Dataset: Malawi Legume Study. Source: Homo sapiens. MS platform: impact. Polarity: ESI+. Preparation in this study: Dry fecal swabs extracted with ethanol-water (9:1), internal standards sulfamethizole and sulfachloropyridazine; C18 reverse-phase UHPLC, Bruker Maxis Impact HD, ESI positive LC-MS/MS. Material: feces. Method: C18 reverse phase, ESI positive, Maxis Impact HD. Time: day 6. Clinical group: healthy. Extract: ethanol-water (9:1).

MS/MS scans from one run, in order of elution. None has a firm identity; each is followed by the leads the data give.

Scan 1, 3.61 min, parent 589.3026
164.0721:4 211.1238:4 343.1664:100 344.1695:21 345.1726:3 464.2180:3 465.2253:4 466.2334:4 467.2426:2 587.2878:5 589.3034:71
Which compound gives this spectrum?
[M+H]+ of C33H40N4O6; best candidate, uncertain: C=CC1=C(C)C(CC2=NC(=Cc3[nH]c(CC4NC(=O)C(C)=C4CC)c(C)c3CCC(=O)O)C(CCC(=O)O)=C2C)NC1=O. Likely class: Tetrapyrroles and derivatives. Confidence 0.59.
Structure candidates for C33H40N4O6 [M+H]+, most likely first: C=CC1=C(C)C(CC2=NC(=Cc3[nH]c(CC4NC(=O)C(C)=C4CC)c(C)c3CCC(=O)O)C(CCC(=O)O)=C2C)NC1=O: 0.59; none of these: 0.41
Annotated peaks: m/z 589.3034 precursor; m/z 343.1664 C19H23N2O4+

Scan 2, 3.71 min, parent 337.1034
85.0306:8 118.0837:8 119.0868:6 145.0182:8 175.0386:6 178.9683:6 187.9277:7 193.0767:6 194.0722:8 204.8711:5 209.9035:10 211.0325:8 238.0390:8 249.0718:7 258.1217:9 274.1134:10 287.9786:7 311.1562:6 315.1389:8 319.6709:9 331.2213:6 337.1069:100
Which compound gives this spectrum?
Best ion formula, uncertain: C18H18NaO5+. This ion alone may not settle the call.

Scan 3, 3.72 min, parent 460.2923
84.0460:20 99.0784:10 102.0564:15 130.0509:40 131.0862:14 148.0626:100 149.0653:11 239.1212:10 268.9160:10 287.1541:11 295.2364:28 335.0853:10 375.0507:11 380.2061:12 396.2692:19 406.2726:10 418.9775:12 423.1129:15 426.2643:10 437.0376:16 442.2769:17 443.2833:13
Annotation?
Best ion formula, uncertain: C23H42NO8+. Confidence 0.77.
Annotated peaks: m/z 148.0626 C5H10NO4+; m/z 131.0862 C10H11+; m/z 130.0509 C5H8NO3+; m/z 102.0564 C4H8NO2+; m/z 84.0460 C4H6NO+

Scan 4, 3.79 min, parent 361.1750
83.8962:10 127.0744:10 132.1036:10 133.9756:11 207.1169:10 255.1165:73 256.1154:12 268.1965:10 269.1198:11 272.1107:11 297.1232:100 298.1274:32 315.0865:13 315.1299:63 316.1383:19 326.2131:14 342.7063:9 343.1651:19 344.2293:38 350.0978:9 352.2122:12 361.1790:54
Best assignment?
Best ion formula, uncertain: C19H25N2O5+. A better scan would help confirm this.

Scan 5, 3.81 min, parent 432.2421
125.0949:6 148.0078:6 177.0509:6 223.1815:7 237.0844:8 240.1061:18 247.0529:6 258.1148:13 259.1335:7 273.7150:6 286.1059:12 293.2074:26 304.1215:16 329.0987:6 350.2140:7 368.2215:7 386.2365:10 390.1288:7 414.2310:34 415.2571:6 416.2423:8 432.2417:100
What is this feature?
Neutral losses: H2O to 414.2310, CH2O2 to 386.2365. Formula: undetermined. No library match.

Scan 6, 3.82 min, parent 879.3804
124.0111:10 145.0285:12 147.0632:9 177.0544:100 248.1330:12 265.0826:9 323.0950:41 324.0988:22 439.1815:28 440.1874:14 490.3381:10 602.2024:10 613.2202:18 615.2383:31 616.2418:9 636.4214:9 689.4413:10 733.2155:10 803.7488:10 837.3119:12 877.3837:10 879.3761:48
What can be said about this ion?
Best ion formula, uncertain: C48H55N4O12+. A better scan would help confirm this. Confidence 0.72.
Annotated peaks: m/z 636.4214 C46H54NO+; m/z 324.0988 C17H14N3O4+; m/z 265.0826 C12H13N2O5+; m/z 248.1330 C17H16N2+•; m/z 177.0544 C8H7N3O2+•; m/z 145.0285 C9H5O2+

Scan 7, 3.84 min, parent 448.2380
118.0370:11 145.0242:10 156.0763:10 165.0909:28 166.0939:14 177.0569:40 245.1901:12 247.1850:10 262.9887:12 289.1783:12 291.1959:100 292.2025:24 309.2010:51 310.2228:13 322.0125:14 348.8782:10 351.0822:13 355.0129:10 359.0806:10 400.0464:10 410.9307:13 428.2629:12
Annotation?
Best ion formula, uncertain: C21H38NO7S+. A better scan would help confirm this. Confidence 0.81.
Annotated peaks: m/z 291.1959 C18H27O3+; m/z 245.1901 C17H25O+; m/z 177.0569 C10H9O3+; m/z 165.0909 C10H13O2+

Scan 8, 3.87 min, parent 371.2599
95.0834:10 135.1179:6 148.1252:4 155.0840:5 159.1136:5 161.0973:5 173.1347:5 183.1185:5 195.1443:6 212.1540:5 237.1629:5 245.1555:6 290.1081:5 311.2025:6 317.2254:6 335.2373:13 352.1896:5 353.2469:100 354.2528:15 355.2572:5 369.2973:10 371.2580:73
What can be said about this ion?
The ion is C24H35O3+. A better scan would help confirm this.

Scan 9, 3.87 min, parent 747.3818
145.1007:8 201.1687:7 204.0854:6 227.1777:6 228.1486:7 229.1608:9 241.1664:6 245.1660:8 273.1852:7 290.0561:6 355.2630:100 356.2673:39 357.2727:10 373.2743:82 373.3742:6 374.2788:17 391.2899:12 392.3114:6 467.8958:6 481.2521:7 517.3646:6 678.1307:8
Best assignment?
Ion C36H59O16+, likely [M+H]+ of C36H58O16; structure open. Confidence 0.76.
Annotated peaks: m/z 391.2899 C24H39O4+; m/z 373.2743 C24H37O3+; m/z 355.2630 C24H35O2+; m/z 273.1852 C18H25O2+; m/z 229.1608 C16H21O+

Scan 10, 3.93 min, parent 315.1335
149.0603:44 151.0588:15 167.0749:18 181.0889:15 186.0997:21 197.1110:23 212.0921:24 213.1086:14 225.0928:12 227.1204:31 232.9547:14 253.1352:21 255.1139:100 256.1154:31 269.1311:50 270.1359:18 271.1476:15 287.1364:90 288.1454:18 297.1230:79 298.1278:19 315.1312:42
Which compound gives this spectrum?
Best ion formula, uncertain: C17H19N2O4+. A better scan would help confirm this.

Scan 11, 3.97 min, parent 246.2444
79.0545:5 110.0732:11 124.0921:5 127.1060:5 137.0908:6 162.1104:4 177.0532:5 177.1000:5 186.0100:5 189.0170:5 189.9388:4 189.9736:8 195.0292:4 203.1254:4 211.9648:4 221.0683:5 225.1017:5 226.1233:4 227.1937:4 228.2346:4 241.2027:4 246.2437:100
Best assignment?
Best ion formula, uncertain: C14H32NO2+.

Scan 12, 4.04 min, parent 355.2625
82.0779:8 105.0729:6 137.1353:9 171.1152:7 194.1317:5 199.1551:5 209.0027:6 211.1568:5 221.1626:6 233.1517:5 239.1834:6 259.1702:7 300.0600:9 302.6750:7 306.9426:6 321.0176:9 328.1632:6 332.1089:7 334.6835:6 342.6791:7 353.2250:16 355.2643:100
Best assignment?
Best ion formula, uncertain: C24H35O2+. A better scan would help confirm this.

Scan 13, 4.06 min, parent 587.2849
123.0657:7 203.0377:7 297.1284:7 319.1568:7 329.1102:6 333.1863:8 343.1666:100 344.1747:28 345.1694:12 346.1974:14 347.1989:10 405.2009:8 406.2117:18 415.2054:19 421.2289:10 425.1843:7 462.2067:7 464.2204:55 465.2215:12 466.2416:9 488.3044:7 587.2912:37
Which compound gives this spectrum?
Ion C33H39N4O6+, likely [M+H]+ of C33H38N4O6; structure open. A better scan would help confirm this. Confidence 0.87.
Structure candidates for C33H38N4O6 [M+H]+, most likely first: C=CC1=C(C)C(Cc2[nH]c(C=c3[nH]c(=CC4=NC(=O)C(C)C4=CC)c(C)c3CCC(=O)O)c(CCC(=O)O)c2C)NC1=O: 0.38; none of these: 0.62
Annotated peaks: m/z 587.2912 precursor; m/z 466.2416 C31H32NO3+; m/z 464.2204 C26H30N3O5+; m/z 425.1843 C22H25N4O5+; m/z 406.2117 C21H30N2O6+•; m/z 405.2009 C28H25N2O+; m/z 347.1989 C19H27N2O4+; m/z 346.1974 C15H28N3O6+; m/z 344.1747 C19H24N2O4+•; m/z 343.1666 C19H23N2O4+; m/z 333.1863 C23H25O2+; m/z 297.1284 C22H17O+; m/z 123.0657 C4H11O4+

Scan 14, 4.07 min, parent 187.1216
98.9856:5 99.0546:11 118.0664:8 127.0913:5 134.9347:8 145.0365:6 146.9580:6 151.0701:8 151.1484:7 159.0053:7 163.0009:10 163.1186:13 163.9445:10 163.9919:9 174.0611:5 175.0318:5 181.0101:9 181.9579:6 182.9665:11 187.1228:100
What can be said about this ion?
The ion is C10H16N2Na+. This ion alone may not settle the call.

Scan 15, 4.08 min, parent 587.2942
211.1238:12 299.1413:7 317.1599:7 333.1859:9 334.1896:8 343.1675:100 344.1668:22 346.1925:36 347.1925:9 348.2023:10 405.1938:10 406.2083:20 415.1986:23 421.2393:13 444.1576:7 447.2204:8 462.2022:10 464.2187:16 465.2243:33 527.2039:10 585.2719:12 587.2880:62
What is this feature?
Ion C33H39N4O6+, likely [M+H]+ of C33H38N4O6; structure open. A better scan would help confirm this. Confidence 0.73.
Structure candidates for C33H38N4O6 [M+H]+, most likely first: C=CC1=C(C)C(Cc2[nH]c(C=c3[nH]c(=CC4=NC(=O)C(C)C4=CC)c(C)c3CCC(=O)O)c(CCC(=O)O)c2C)NC1=O: 0.33; none of these: 0.67
Annotated peaks: m/z 587.2880 precursor; m/z 464.2187 C26H30N3O5+; m/z 462.2022 C26H28N3O5+; m/z 447.2204 C28H31O5+; m/z 444.1576 C25H22N3O5+; m/z 415.1986 C21H27N4O5+; m/z 406.2083 C28H26N2O+•; m/z 405.1938 C23H25N4O3+; m/z 347.1925 C14H27N4O6+; m/z 346.1925 C22H24N3O+; m/z 344.1668 C23H22NO2+; m/z 343.1675 C19H23N2O4+; m/z 333.1859 C23H25O2+; m/z 299.1413 C17H19N2O3+; m/z 211.1238 C14H15N2+
